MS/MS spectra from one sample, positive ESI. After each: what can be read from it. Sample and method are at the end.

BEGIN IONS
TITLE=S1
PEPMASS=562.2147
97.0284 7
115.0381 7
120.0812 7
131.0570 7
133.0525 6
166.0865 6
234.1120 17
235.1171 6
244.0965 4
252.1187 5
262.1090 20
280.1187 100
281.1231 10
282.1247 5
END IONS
Best ion formula, uncertain: C24H36NO14+. This scan alone may not settle the call. (p = 0.71). It comes off at 1.4 min.
Peak formulas, by exact mass: 97.0284 C5H5O2+; 115.0381 C5H7O3+; 120.0812 C8H10N+; 166.0865 C9H12NO2+; 234.1120 C13H16NO3+; 244.0965 C14H14NO3+; 280.1187 C14H18NO5+

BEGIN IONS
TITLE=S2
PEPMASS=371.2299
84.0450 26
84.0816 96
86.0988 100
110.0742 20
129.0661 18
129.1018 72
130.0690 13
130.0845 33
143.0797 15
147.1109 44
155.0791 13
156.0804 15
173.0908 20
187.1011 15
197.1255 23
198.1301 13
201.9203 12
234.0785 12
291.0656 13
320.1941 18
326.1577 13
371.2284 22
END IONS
The ion is C17H31N4O5+. This scan alone may not settle the call. It comes off at 1.5 min.

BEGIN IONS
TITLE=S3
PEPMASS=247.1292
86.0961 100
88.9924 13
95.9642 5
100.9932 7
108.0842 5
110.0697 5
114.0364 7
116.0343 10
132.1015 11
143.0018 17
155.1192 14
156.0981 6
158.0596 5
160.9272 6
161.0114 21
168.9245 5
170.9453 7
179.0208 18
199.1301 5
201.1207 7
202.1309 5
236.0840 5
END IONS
Best ion formula, uncertain: C10H19N2O5+. Class: Carboxylic acids and derivatives. (p = 0.56). It comes off at 1.5 min.
Peak formulas, by exact mass: 86.0961 C5H12N+ (C5H7NO5 lost); 116.0343 C4H6NO3+ (C6H13NO2 lost); 132.1015 C6H14NO2+ (C4H5NO3 lost); 158.0596 C10H8NO+ (H11NO4 lost)

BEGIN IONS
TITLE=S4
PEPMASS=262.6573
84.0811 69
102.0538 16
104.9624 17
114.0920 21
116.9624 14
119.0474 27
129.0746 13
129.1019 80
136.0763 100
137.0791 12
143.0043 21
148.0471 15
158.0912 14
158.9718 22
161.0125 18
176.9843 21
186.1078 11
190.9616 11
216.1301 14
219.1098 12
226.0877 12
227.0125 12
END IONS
No formula scored well. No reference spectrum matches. It comes off at 1.5 min.

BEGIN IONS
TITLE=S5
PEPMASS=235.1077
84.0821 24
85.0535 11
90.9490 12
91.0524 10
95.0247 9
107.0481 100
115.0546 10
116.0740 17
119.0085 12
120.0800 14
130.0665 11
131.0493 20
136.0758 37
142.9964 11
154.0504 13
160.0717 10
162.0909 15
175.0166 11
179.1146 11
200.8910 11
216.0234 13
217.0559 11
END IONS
C12H15N2O3+; most likely C12H14N2O3 as [M+H]+. No structure assigned. (p = 0.75). It comes off at 1.5 min.
Ranked candidates for C12H14N2O3 [M+H]+: 34% cyclo(L-Tyr-Ala), CC1NC(=O)C(Cc2ccc(O)cc2)NC1=O; 4% 1-[(4-hydroxyphenyl)methyl]-3-methylpiperazine-2,5-dione, CC1NC(=O)CN(Cc2ccc(O)cc2)C1=O; 3% CC1(CCc2ccc(O)cc2)NC(=O)NC1=O; 59% not listed
Peak formulas, by exact mass: 95.0247 C4H3N2O+ (C8H12O2 lost); 107.0481 C7H7O+ (C5H8N2O2 lost); 115.0546 C9H7+ (C3H8N2O3 lost); 120.0800 C8H10N+ (C4H5NO3 lost); 131.0493 C9H7O+ (C3H8N2O2 lost); 136.0758 C8H10NO+ (C4H5NO2 lost); 154.0504 C7H8NO3+ (C5H7N lost); 162.0909 C10H12NO+ (C2H3NO2 lost)

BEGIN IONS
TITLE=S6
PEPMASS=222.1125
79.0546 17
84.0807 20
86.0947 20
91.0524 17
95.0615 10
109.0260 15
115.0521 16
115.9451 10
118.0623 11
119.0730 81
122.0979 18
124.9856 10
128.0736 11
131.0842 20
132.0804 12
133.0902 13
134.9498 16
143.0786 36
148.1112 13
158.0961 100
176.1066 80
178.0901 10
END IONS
C12H16NO3+; most likely C12H15NO3 as [M+H]+. No structure assigned. (p = 0.81). It comes off at 1.6 min.
Peak formulas, by exact mass: 79.0546 C6H7+ (C6H9NO3 lost); 84.0807 C5H10N+ (C7H6O3 lost); 119.0730 C8H9N+•; 132.0804 C9H10N+ (C3H6O3 lost); 148.1112 C10H14N+ (C2H2O3 lost); 158.0961 C11H12N+ (CH2O2 + H2O lost); 176.1066 C11H14NO+ (CH2O2 lost)

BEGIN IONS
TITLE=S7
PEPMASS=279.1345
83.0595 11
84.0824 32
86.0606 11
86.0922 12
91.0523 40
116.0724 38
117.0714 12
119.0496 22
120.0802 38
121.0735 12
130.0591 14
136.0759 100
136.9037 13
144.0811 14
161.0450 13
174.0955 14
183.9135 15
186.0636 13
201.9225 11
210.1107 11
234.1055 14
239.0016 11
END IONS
C14H19N2O4+; most likely C14H18N2O4 as [M+H]+. No structure assigned. It comes off at 1.6 min.

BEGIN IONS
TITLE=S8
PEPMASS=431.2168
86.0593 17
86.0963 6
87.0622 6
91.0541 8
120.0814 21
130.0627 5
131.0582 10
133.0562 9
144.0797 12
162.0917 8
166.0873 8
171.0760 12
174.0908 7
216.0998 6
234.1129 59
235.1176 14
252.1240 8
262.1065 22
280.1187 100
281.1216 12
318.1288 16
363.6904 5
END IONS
By mass alone: 171.0760 C7H11N2O3+, 120.0814 C8H10N+, 91.0541 C7H7+, 86.0963 C5H12N+, 86.0593 C4H8NO+. No formula scored well. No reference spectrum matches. It comes off at 1.6 min.

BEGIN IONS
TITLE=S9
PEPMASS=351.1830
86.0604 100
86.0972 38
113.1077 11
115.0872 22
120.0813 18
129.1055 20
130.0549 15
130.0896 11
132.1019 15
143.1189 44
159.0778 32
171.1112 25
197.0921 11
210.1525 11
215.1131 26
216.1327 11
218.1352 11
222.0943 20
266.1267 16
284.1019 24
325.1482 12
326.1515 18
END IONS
Best ion formula, uncertain: C19H28ClN2O2+. This scan alone may not settle the call. It comes off at 1.6 min.

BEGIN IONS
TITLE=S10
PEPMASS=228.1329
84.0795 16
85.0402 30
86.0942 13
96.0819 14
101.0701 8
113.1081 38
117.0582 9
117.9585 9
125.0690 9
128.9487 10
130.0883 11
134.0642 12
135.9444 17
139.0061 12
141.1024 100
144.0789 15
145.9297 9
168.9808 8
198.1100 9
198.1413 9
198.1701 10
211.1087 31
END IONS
C10H18N3O3+; most likely C10H17N3O3 as [M+H]+. No structure assigned. Class: Carboxylic acids and derivatives. This scan alone may not settle the call. (p = 0.89). It comes off at 1.6 min.
Ranked candidates for C10H17N3O3 [M+H]+: 12% CC(C)CC1NC(=O)C(CC(N)=O)NC1=O; 12% Cordycedipeptide A, CCC(C)C1NC(=O)C(CC(N)=O)NC1=O; 76% not listed
Peak formulas, by exact mass: 85.0402 C3H5N2O+ (C7H13NO2 lost); 101.0701 C4H9N2O+ (C6H9NO2 lost); 113.1081 C6H13N2+ (C4H5NO3 lost); 141.1024 C7H13N2O+ (C3H5NO2 lost); 211.1087 C10H15N2O3+ (NH3 lost)

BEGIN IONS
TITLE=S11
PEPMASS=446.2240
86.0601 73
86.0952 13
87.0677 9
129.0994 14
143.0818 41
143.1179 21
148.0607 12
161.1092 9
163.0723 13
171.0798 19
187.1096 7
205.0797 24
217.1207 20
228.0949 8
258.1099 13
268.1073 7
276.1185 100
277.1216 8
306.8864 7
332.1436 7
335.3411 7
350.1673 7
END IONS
C18H32N5O8+; most likely C18H31N5O8 as [M+H]+. No structure assigned. This scan alone may not settle the call. (p = 0.93). It comes off at 1.7 min.
Ranked candidates for C18H31N5O8 [M+H]+: 7% CC(C)CC(NC(=O)CN)C(=O)N1CC(O)CC1C(=O)NCC(=O)NC(CO)C(=O)O (in silico); 3% CCC(C)C(NC(=O)CN)C(=O)N1CC(O)CC1C(=O)NCC(=O)NC(CO)C(=O)O (in silico); 90% not listed
Peak formulas, by exact mass: 86.0601 C4H8NO+; 143.0818 C6H11N2O2+; 143.1179 C7H15N2O+; 171.0798 C12H11O+; 217.1207 C12H15N3O+•; 258.1099 C12H18O6+•; 268.1073 C15H14N3O2+ (C3H18N2O6 lost); 276.1185 C10H18N3O6+ (C8H14N2O2 lost); 332.1436 C13H22N3O7+ (C5H10N2O lost); 350.1673 C12H24N5O7+ (C6H8O lost)

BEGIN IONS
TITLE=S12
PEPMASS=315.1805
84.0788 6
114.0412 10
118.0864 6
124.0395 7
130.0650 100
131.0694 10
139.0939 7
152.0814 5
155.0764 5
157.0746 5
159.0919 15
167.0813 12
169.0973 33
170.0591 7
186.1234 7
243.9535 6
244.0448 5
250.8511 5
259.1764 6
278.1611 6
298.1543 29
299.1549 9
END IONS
Best ion formula, uncertain: C17H23N4O2+. This scan alone may not settle the call. (p = 0.71). It comes off at 1.7 min.
Peak formulas, by exact mass: 118.0864 C5H12NO2+ (C12H11N3 lost); 124.0395 C6H6NO2+ (C11H17N3 lost); 130.0650 C9H8N+ (C8H15N3O2 lost); 152.0814 C7H10N3O+ (C10H13NO lost); 159.0919 C10H11N2+ (C7H12N2O2 lost); 167.0813 C8H11N2O2+ (C9H12N2 lost); 169.0973 C8H13N2O2+ (C9H10N2 lost); 170.0591 C11H8NO+ (C6H15N3O lost); 186.1234 C8H16N3O2+ (C9H7N lost); 298.1543 C17H20N3O2+ (NH3 lost)

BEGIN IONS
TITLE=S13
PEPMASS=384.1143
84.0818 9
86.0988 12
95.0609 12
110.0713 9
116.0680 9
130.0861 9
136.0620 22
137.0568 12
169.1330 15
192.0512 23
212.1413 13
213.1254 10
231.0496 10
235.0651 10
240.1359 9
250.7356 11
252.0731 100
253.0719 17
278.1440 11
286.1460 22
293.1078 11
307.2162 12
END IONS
[M+H]+ of C14H17N5O8, probably S-N6-succinyladenosine, O=C(O)CC(Nc1ncnc2c1ncn2C1OC(CO)C(O)C1O)C(=O)O. (p = 0.81). It comes off at 1.7 min.
Ranked candidates for C14H17N5O8 [M+H]+: 81% S-N6-succinyladenosine, O=C(O)CC(Nc1ncnc2c1ncn2C1OC(CO)C(O)C1O)C(=O)O; 19% not listed
Peak formulas, by exact mass: 95.0609 C5H7N2+; 110.0713 C5H8N3+; 130.0861 C6H12NO2+; 136.0620 C5H6N5+ protonated adenine; 192.0512 C7H6N5O2+ (C7H12O6 lost); 213.1254 C13H15N3+•; 231.0496 C9H11O7+ (C5H7N5O lost); 252.0731 C9H10N5O4+ (piece *n1cnc2c(NC(CC(=O)O)C(=O)O)ncnc21); 253.0719 C13H9N4O2+ (CH9NO6 lost)

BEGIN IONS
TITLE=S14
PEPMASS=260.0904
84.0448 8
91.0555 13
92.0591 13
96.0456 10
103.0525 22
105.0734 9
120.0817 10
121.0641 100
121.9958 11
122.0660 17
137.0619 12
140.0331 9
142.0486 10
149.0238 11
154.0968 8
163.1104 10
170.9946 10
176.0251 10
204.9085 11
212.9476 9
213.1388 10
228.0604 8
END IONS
Best ion formula, uncertain: C14H14NO4+. This scan alone may not settle the call. (p = 0.87). It comes off at 1.8 min.
Peak formulas, by exact mass: 84.0448 C4H6NO+ (C10H8O3 lost); 121.0641 C8H9O+ (C6H5NO3 lost); 140.0331 C6H6NO3+ (C8H8O lost); 149.0238 C8H5O3+ (C6H9NO lost)

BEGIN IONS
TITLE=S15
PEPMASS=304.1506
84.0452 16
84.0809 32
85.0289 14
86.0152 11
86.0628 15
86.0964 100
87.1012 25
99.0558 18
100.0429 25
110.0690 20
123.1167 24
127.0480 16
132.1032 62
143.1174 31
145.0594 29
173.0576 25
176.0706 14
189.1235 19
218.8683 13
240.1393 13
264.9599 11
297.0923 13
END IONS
Best ion formula, uncertain: C12H22N3O6+. (p = 0.63). It comes off at 1.8 min.
Ranked candidates for C12H21N3O6 [M+H]+: 21% Gly-Asp-Leu, CC(C)CC(NC(=O)C(CC(=O)O)NC(=O)CN)C(=O)O; 9% Asp-Gly-Leu, CC(C)CC(NC(=O)CNC(=O)C(N)CC(=O)O)C(=O)O; 8% Asp-Gly-Ile, CCC(C)C(NC(=O)CNC(=O)C(N)CC(=O)O)C(=O)O; 62% not listed
Peak formulas, by exact mass: 84.0452 C4H6NO+; 84.0809 C5H10N+; 85.0289 C4H5O2+; 86.0964 C5H12N+; 99.0558 C4H7N2O+; 123.1167 C9H15+ (C3H7N3O6 lost); 143.1174 C7H15N2O+ (C5H7NO5 lost); 173.0576 C9H7N3O+•; 176.0706 C10H10NO2+ (C2H12N2O4 lost); 189.1235 C8H17N2O3+ (C4H5NO3 lost)

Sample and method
Source: Cutibacterium acnes
Mass spectrometer: maXis
Preparation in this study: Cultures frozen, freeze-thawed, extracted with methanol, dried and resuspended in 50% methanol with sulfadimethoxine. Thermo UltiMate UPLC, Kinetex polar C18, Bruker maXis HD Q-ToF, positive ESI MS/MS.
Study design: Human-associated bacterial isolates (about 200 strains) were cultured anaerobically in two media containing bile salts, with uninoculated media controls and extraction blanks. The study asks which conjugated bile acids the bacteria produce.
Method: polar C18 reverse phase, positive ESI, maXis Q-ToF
Strain: Propionibacterium acnes HL050PA3
Medium: fecal culture medium with bile salts
Material: bacterial culture
Time: 72 h anaerobic incubation
Extract: methanol
Project: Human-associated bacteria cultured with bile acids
